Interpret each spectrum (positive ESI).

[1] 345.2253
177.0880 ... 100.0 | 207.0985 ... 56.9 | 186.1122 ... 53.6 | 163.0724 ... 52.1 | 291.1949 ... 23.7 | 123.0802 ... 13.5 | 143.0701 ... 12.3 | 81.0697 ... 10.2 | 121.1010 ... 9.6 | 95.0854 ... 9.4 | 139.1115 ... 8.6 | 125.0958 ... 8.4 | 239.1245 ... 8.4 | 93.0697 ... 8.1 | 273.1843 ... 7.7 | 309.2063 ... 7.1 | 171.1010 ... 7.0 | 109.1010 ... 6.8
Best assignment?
Tentative composition C18H33O6+. This scan alone may not settle the call. Some main peaks are unassigned, so the spectrum may be mixed. RT 246 s.

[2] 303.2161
113.0595 ... 100.0 C6H9O2+ | 121.1010 ... 26.5 | 231.0649 ... 20.2 | 249.1846 ... 20.0 C16H25O2+ | 95.0854 ... 18.7 C7H11+ | 81.0698 ... 17.3 C6H9+ | 163.1115 ... 15.3 C11H15O+ | 135.1166 ... 14.6 C10H15+ | 93.0697 ... 14.1 C7H9+ | 105.0334 ... 12.0 C7H5O+ | 67.0543 ... 11.3 C5H7+ | 267.1952 ... 10.9 C16H27O3+ | 133.1010 ... 10.7 C10H13+ | 107.0854 ... 10.2 C8H11+ | 109.1010 ... 10.1 C8H13+ | 285.1483 ... 9.7 | 99.0803 ... 8.9 C6H11O+ | 231.1742 ... 8.6 C16H23O+
Identity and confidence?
Tentative composition C16H31O5+. RT 232 s.

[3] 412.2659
412.2660 ... 100.0 C20H39NNaO6+ (precursor) | 394.2555 ... 28.1 C20H37NNaO5+ | 268.1515 ... 10.0 C12H23NNaO4+ | 395.2586 ... 3.9 | 282.1673 ... 1.8 C13H25NNaO4+ | 214.1070 ... 1.5 C10H16NO4+ | 257.1492 ... 1.1 | 266.1723 ... 1.0
Identity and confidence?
Tentative composition C20H39NNaO6+. This ion alone may not settle the call. RT 248 s.

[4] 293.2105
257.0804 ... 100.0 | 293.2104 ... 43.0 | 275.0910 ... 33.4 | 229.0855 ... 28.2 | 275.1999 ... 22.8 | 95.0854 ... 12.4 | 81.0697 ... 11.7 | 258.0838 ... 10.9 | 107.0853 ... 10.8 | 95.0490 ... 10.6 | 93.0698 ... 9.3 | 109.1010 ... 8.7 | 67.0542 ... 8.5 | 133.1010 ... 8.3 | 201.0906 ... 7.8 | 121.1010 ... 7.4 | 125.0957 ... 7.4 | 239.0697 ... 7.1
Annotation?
Ion formula C18H29O3+; adduct and structure open. Some main peaks are unassigned, so the spectrum may be mixed. RT 246 s.

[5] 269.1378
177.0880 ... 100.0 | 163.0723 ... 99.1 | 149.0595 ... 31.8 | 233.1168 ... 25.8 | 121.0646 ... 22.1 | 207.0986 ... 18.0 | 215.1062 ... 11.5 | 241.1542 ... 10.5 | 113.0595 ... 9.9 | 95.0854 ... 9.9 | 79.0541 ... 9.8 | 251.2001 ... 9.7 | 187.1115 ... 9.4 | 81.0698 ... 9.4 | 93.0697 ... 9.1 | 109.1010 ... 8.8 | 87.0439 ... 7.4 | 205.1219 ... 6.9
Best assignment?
Likely formula C14H20O5 ([M+H]+, ion C14H21O5+). Some main peaks are unassigned, so the spectrum may be mixed. RT 241 s.

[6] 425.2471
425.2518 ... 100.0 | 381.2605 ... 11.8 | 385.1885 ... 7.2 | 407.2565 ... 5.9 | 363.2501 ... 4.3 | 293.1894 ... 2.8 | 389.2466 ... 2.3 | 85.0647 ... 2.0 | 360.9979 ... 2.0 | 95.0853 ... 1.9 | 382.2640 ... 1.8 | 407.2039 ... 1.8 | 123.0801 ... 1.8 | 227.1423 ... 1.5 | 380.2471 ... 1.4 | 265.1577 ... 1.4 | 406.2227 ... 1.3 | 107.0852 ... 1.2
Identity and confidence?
By mass alone: 123.0801 C8H11O+, 107.0852 C8H11+, 95.0853 C7H11+, 85.0647 C5H9O+. RT 252 s.

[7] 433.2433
58.0653 ... 100.0 C3H8N+ | 160.0754 ... 99.8 C10H10NO+ | 214.1181 ... 49.0 C9H16N3O3+ | 238.1545 ... 42.7 C12H20N3O2+ | 199.1437 ... 26.7 C10H19N2O2+ | 415.2332 ... 24.6 C22H31N4O4+ | 169.0604 ... 24.1 C7H9N2O3+ | 171.1488 ... 23.3 C9H19N2O+ | 217.0968 ... 20.0 C12H13N2O2+ | 115.0864 ... 18.0 C5H11N2O+ | 141.0655 ... 18.0 C6H9N2O2+ | 210.1598 ... 15.0 C11H20N3O+ | 224.1389 ... 14.8 C11H18N3O2+ | 143.0812 ... 14.7 C6H11N2O2+ | 134.0962 ... 14.6 C9H12N+ | 312.1699 ... 14.6 C18H22N3O2+ | 132.0806 ... 14.4 C9H10N+ | 327.2021 ... 13.7 C15H27N4O4+
What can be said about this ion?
Tentatively CC(C)CC1NC(=O)C(C)N(C)C(=O)CNC(=O)C(C(O)c2ccccc2)N(C)C1=O or a related isomer (C22H32N4O5, [M+H]+). Class: Carboxylic acids and derivatives. RT 249 s.
Chance of each structure for C22H32N4O5 [M+H]+: CC(C)CC1NC(=O)C(C)N(C)C(=O)CNC(=O)C(C(O)c2ccccc2)N(C)C1=O, p=0.66; other, p=0.34

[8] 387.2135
387.2132 ... 100.0 C21H32NaO5+ (precursor) | 247.1664 ... 50.3 C14H24NaO2+ | 248.1698 ... 4.7 | 352.2473 ... 2.0 | 334.2367 ... 1.6 | 62.0602 ... 1.6
Annotation?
Tentative composition C21H32NaO5+. This scan alone may not settle the call. RT 234 s.

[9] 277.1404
277.1405 ... 100.0 C14H22NaO4+ (precursor) | 187.0387 ... 23.9 | 167.1427 ... 12.6 C11H19O+ | 97.1010 ... 11.3 C7H13+ | 259.0598 ... 11.1 | 231.0648 ... 10.7 | 149.1322 ... 10.4 C11H17+ | 223.1689 ... 9.2 | 121.1009 ... 6.7 | 95.0854 ... 6.6 C7H11+ | 107.0854 ... 6.4 C8H11+ | 161.0594 ... 6.2 | 109.1010 ... 5.4 C8H13+ | 93.0697 ... 5.2 C7H9+ | 81.0698 ... 4.8 C6H9+ | 125.0960 ... 4.5 C8H13O+ | 89.0232 ... 4.5 C3H5O3+ | 272.0803 ... 4.2
What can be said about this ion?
Ion formula C14H22NaO4+; adduct and structure open. This ion alone may not settle the call. RT 244 s.

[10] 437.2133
437.2130 ... 100.0 C21H34NaO8+ (precursor) | 393.2237 ... 13.6 C20H34NaO6+ | 379.1719 ... 10.4 C18H28NaO7+ | 198.1123 ... 7.0 | 99.0439 ... 6.2 C5H7O2+ | 375.2133 ... 5.5 C20H32NaO5+ | 335.1823 ... 5.0 C17H28NaO5+ | 351.1767 ... 4.7 C17H28NaO6+ | 117.0544 ... 4.7 C5H9O3+ | 338.0291 ... 4.4 | 419.2037 ... 3.4 C21H32NaO7+ | 365.2309 ... 3.1 | 317.1714 ... 3.0 C17H26NaO4+ | 221.1527 ... 3.0 C14H21O2+ | 239.1635 ... 2.9 C14H23O3+ | 101.0597 ... 2.9 C5H9O2+ | 81.0698 ... 2.8 C6H9+ | 347.2197 ... 2.4
Annotation?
Tentative composition C21H34NaO8+. RT 241 s.

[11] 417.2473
85.0646 ... 100.0 C5H9O+ | 57.0701 ... 81.4 C4H9+ | 279.1587 ... 76.2 | 261.1482 ... 54.6 | 363.2157 ... 54.4 C21H31O5+ | 127.0388 ... 37.5 C6H7O3+ | 381.0750 ... 37.3 | 345.2048 ... 36.8 C21H29O4+ | 81.0698 ... 36.0 C6H9+ | 134.0961 ... 35.8 | 186.1123 ... 31.8 | 399.0851 ... 29.4 | 99.0802 ... 28.7 C6H11O+ | 265.1426 ... 27.3 | 58.0653 ... 23.0 | 133.1010 ... 20.7 C10H13+ | 143.0811 ... 20.4 | 353.0804 ... 20.3
Best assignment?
Tentative composition C21H37O8+. RT 244 s.

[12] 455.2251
455.2252 ... 100.0 C22H32N4NaO5+ (precursor) | 198.1121 ... 40.2 C10H16NO3+ | 349.1837 ... 39.8 C15H26N4NaO4+ | 331.1732 ... 16.1 C15H24N4NaO3+ | 313.1627 ... 11.8 C15H22N4NaO2+ | 321.1887 ... 5.1 C14H26N4NaO3+ | 350.1867 ... 4.4 | 167.1426 ... 3.7 C11H19O+ | 153.0906 ... 2.7 C9H13O2+ | 199.1155 ... 2.5 | 97.1011 ... 2.5 C7H13+ | 306.1414 ... 2.3 C13H21N3NaO4+ | 332.1768 ... 1.8 | 394.2557 ... 1.8 | 223.1686 ... 1.6 C14H23O2+ | 111.0802 ... 1.6 | 221.1529 ... 1.5 | 181.0856 ... 1.3
What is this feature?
Likely formula C22H32N4O5 ([M+Na]+, ion C22H32N4NaO5+). RT 249 s.
Chance of each structure for C22H32N4O5 [M+Na]+: CC(C)CC1NC(=O)C(C)N(C)C(=O)CNC(=O)C(C(O)c2ccccc2)N(C)C1=O, p=0.51; other, p=0.49

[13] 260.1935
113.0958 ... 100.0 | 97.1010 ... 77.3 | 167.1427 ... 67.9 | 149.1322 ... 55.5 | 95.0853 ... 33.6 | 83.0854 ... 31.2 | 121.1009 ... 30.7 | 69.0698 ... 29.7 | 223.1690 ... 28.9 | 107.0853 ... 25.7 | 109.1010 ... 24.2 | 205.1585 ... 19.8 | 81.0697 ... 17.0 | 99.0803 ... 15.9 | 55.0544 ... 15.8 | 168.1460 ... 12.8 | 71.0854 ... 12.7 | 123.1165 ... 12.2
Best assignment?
By mass alone: 55.0544 C4H7+. RT 251 s.

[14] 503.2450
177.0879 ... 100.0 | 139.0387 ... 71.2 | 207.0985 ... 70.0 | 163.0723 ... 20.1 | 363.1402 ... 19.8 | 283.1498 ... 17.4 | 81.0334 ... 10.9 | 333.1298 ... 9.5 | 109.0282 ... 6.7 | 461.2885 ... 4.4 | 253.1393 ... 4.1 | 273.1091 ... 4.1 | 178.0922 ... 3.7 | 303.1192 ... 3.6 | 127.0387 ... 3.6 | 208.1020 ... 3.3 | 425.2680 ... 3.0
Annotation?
By mass alone: 139.0387 C7H7O3+, 109.0282 C6H5O2+, 81.0334 C5H5O+. RT 249 s.

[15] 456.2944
198.1122 ... 100.0 C10H16NO3+ | 278.0497 ... 21.9 | 328.0445 ... 21.6 | 167.1427 ... 20.7 C11H19O+ | 101.0595 ... 15.5 C5H9O2+ | 97.1010 ... 12.3 C7H13+ | 438.0811 ... 11.7 | 223.1688 ... 9.1 C14H23O2+ | 338.0286 ... 8.0 | 153.0907 ... 6.8 C9H13O2+ | 149.1322 ... 6.8 C11H17+ | 199.1155 ... 5.7 | 83.0490 ... 5.6 C5H7O+ | 439.1339 ... 5.3 | 180.1016 ... 4.6 C10H14NO2+ | 326.0294 ... 4.4 | 83.0854 ... 4.2 C6H11+ | 55.0545 ... 3.7
Which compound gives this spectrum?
Ion formula C24H42NO7+; adduct and structure open. This scan alone may not settle the call. RT 241 s.

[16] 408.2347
408.2353 ... 100.0 C20H35NNaO6+ (precursor) | 390.2240 ... 85.4 C20H33NNaO5+ | 177.0880 ... 38.9 C9H14NaO2+ | 207.0985 ... 35.7 C10H16NaO3+ | 163.0723 ... 18.8 C8H12NaO2+ | 391.2271 ... 11.1 | 283.1508 ... 8.3 C13H24NaO5+ | 269.1353 ... 7.0 C12H22NaO5+ | 208.1018 ... 5.4 | 378.2242 ... 5.3 C19H33NNaO5+ | 239.1246 ... 4.8 C11H20NaO4+ | 178.0921 ... 4.0 | 253.1402 ... 3.9 C12H22NaO4+ | 318.1664 ... 2.9 | 301.1615 ... 2.8 | 201.0181 ... 2.8
Best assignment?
Tentative composition C20H35NNaO6+. RT 240 s.

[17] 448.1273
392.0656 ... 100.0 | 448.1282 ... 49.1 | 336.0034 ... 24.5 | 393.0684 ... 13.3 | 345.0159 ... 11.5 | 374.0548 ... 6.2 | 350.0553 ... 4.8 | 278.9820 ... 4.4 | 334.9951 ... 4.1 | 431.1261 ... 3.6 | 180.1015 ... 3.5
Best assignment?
Reads as metal adduct ion. RT 240 s.

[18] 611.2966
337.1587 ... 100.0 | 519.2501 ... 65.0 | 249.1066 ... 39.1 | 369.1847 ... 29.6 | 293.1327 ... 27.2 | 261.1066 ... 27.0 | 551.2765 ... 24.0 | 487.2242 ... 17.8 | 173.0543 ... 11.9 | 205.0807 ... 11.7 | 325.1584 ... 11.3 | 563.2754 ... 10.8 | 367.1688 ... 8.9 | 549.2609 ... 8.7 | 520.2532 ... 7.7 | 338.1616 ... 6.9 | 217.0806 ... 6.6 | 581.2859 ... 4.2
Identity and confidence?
Neutral losses: C2H4O2 to 551.2765. RT 239 s.

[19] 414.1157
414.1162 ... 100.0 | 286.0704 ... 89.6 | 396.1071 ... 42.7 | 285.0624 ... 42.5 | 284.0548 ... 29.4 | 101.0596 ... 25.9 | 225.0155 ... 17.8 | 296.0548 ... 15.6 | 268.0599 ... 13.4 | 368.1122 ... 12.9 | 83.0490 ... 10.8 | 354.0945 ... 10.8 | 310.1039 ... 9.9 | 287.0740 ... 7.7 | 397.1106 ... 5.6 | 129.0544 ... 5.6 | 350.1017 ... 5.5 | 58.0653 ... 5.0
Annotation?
Neutral losses: C2H4O2 to 354.0945. By mass alone: 129.0544 C6H9O3+, 101.0596 C5H9O2+, 83.0490 C5H7O+, 58.0653 C3H8N+. RT 233 s.

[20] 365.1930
365.1926 ... 100.0 C18H30NaO6+ (precursor) | 329.2104 ... 11.7 | 347.1817 ... 10.8 C18H28NaO5+ | 172.0965 ... 9.9 | 347.2215 ... 7.8 | 189.1635 ... 7.4 C14H21+ | 121.1010 ... 5.3 | 123.0438 ... 4.7 C7H7O2+ | 109.1011 ... 4.6 C8H13+ | 119.0854 ... 4.2 C9H11+ | 209.0781 ... 4.2 C9H14NaO4+ | 95.0490 ... 4.0 C6H7O+ | 141.0545 ... 4.0 C7H9O3+ | 311.2000 ... 3.8 | 147.1165 ... 3.7 C11H15+ | 107.0854 ... 3.4 C8H11+ | 81.0698 ... 3.3 C6H9+ | 95.0854 ... 2.7 C7H11+
What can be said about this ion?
Likely formula C18H30O6 ([M+Na]+, ion C18H30NaO6+). RT 236 s.

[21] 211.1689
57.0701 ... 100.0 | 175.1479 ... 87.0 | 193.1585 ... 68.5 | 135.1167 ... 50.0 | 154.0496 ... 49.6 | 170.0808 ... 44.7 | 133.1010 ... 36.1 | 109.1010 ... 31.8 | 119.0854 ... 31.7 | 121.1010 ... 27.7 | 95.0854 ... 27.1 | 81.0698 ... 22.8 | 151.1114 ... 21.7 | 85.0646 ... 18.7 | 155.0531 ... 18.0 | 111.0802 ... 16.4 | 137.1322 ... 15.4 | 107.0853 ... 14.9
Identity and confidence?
Neutral losses: H2O to 193.1585, 2 H2O to 175.1479. By mass alone: 151.1114 C10H15O+, 137.1322 C10H17+, 135.1167 C10H15+, 111.0802 C7H11O+, 109.1010 C8H13+, 107.0853 C8H11+, 95.0854 C7H11+, 85.0646 C5H9O+, 81.0698 C6H9+, 57.0701 C4H9+. RT 245 s.

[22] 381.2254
363.2156 ... 100.0 C21H31O5+ | 381.2253 ... 89.7 C21H33O6+ (precursor) | 85.0647 ... 57.7 C5H9O+ | 345.2050 ... 54.4 C21H29O4+ | 127.0387 ... 50.7 C6H7O3+ | 57.0701 ... 48.5 C4H9+ | 81.0698 ... 41.2 C6H9+ | 83.0490 ... 40.5 C5H7O+ | 95.0854 ... 32.5 C7H11+ | 115.0388 ... 31.5 C5H7O3+ | 93.0697 ... 31.3 C7H9+ | 123.0802 ... 30.5 C8H11O+ | 179.1063 ... 30.5 C11H15O2+ | 107.0854 ... 29.6 C8H11+ | 121.1008 ... 26.3 | 119.0853 ... 26.0 C9H11+ | 95.0490 ... 25.4 C6H7O+ | 279.1584 ... 25.4 C16H23O4+
Identity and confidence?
Tentative composition C21H33O6+. This scan alone may not settle the call. RT 245 s.

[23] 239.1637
198.1121 ... 100.0 | 111.0802 ... 25.1 C7H11O+ | 121.1009 ... 22.6 | 175.1478 ... 18.3 C13H19+ | 137.1322 ... 16.8 C10H17+ | 221.1531 ... 15.6 C14H21O2+ | 147.1165 ... 13.5 C11H15+ | 113.0594 ... 13.2 C6H9O2+ | 203.1426 ... 12.8 C14H19O+ | 149.0957 ... 11.7 C10H13O+ | 133.1009 ... 9.7 C10H13+ | 153.0906 ... 9.6 C9H13O2+ | 179.1426 ... 7.1 C12H19O+ | 135.1165 ... 6.4 C10H15+ | 95.0853 ... 6.1 C7H11+ | 161.1321 ... 6.0 C12H17+ | 181.0855 ... 5.6 C10H13O3+ | 239.1634 ... 5.4 C14H23O3+ (precursor)
What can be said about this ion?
Tentative composition C14H23O3+. RT 250 s.

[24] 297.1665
297.1665 ... 100.0 C14H26NaO5+ (precursor) | 279.1562 ... 21.1 C14H24NaO4+ | 95.0853 ... 1.9 C7H11+ | 280.1597 ... 1.9 | 109.1010 ... 1.8 C8H13+ | 121.1010 ... 1.8 | 81.0697 ... 1.7 C6H9+ | 279.2304 ... 1.6 | 119.0852 ... 1.5 C9H11+ | 137.0958 ... 1.2 C9H13O+ | 261.1473 ... 1.2 | 99.0803 ... 1.1 C6H11O+ | 67.0543 ... 1.1 C5H7+ | 93.0696 ... 0.9 C7H9+ | 107.0853 ... 0.9 C8H11+ | 125.0957 ... 0.9 C8H13O+ | 241.0128 ... 0.9 | 71.0854 ... 0.9 C5H11+
Annotation?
Likely formula C14H26O5 ([M+Na]+, ion C14H26NaO5+). RT 239 s.

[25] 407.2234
207.0984 ... 100.0 C8H11N6O+ | 177.0878 ... 88.5 C7H9N6+ | 390.2238 ... 61.9 | 163.0722 ... 41.4 C6H7N6+ | 283.1505 ... 31.4 | 269.1350 ... 29.4 | 388.2083 ... 21.9 | 239.1246 ... 14.0 | 253.1402 ... 12.8 | 301.1608 ... 6.9 C11H21N6O4+ | 389.2104 ... 6.6 | 248.1255 ... 6.1 | 208.1018 ... 4.6 | 178.0917 ... 3.6 | 378.2230 ... 3.4 | 266.1366 ... 3.0
What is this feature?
Likely formula C15H30N6O7 ([M+H]+, ion C15H31N6O7+). RT 242 s.
Chance of each structure for C15H30N6O7 [M+H]+: COCOCN(COC)c1nc(N(CO)COC)nc(N(COC)COC)n1, p=0.49; other, p=0.51

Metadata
Source: Alternaria
MS platform: Q Exactive
Study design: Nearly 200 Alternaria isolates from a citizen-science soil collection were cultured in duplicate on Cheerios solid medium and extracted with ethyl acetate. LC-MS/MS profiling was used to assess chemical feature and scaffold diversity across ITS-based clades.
Extract: ethyl acetate
Method: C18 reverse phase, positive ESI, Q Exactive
Material: fungal culture extract
Time: 3 weeks
Study: Chemical and Genetic Fungal Diversity
MassIVE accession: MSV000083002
